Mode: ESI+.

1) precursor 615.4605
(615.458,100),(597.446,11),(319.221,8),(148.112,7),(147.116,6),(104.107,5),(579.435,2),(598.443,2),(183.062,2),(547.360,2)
Mass differences fit H2O to 597.446, 2 H2O to 579.435. Fragments with one fitting formula: 148.112 C10H14N+, 147.116 C11H15+, 104.107 C5H14NO+. Possible markers: 104.107 (choline). Ranked ion formulas (unconfirmed): C33H63N2O8+, score 0.24.

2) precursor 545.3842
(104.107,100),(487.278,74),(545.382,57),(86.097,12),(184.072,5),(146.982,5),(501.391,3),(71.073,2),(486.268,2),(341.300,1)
Fragments with one fitting formula: 104.107 C5H14NO+, 86.097 C5H12N+. Possible markers: 104.107 (choline).

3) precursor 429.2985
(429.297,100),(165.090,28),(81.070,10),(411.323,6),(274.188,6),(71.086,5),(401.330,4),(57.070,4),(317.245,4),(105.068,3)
Ion formula probably C27H41O4+. Estimated probability 0.55.

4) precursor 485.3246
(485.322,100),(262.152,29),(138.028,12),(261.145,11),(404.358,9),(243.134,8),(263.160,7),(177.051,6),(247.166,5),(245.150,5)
No confident match or formula.

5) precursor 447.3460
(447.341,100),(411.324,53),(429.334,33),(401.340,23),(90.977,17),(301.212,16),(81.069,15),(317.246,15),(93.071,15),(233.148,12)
Mass differences fit H2O to 429.334, 2 H2O to 411.324, CH2O2 to 401.340.

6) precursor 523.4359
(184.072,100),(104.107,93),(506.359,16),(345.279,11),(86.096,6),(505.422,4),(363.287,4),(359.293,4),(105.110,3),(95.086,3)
Fragments with one fitting formula: 104.107 C5H14NO+, 86.096 C5H12N+. Possible markers: 104.107 (choline).

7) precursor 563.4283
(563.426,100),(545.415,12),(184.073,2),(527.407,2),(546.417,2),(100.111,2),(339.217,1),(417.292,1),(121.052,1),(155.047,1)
Mass differences fit H2O to 545.415, 2 H2O to 527.407. Fragments with one fitting formula: 100.111 C6H14N+.

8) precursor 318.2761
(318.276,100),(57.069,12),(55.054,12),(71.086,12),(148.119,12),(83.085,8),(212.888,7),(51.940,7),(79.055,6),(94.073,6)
Fragments with one fitting formula: 83.085 C6H11+, 79.055 C6H7+, 71.086 C5H11+, 57.069 C4H9+, 55.054 C4H7+. Ranked ion formulas (unconfirmed): C16H36N3O3+, score 0.38.

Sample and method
Species: Homo sapiens
MS platform: 6545 Q-TOF LC/MS
Study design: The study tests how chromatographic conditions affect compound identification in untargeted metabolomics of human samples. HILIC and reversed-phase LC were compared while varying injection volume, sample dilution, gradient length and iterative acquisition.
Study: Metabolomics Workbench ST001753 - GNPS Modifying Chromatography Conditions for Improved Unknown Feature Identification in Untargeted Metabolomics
